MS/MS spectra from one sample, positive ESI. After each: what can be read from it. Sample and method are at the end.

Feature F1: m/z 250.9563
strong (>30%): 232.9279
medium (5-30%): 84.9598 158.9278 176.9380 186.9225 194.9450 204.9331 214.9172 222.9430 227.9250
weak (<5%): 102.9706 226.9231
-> Likely inorganic or metal-containing ion. Retention time: 0.7 min.

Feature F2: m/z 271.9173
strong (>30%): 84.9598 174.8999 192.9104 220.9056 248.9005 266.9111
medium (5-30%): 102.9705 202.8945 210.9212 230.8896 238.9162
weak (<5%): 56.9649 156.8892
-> Likely inorganic or metal-containing ion. Retention time: 0.7 min.

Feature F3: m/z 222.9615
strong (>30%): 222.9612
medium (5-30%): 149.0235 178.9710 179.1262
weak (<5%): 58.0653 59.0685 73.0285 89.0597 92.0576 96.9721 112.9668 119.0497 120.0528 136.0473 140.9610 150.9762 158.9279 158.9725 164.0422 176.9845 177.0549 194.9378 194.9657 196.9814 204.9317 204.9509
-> Likely inorganic or metal-containing ion. A better scan would help confirm this. Retention time: 0.7 min.

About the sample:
Organism listed for the study: Cyanobacteria
Acquired on: Q Exactive
Study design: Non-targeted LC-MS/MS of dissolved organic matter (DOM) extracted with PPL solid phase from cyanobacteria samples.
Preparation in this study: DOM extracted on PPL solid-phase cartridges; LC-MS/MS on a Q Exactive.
Extract: PPL solid phase extraction
Material: dissolved organic matter PPL extract
Data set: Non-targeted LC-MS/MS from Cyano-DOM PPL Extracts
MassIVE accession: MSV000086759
